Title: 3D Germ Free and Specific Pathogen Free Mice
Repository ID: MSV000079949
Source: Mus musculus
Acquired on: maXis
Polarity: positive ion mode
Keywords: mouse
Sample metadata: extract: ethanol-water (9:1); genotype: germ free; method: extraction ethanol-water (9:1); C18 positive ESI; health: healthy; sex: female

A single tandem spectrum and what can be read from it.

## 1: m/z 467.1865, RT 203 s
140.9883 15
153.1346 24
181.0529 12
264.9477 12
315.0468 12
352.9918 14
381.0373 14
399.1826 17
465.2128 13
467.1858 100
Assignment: Best ion formula, uncertain: C21H32NaO10+. This ion alone may not settle the call. Much of the strong signal is not assigned to this ion.
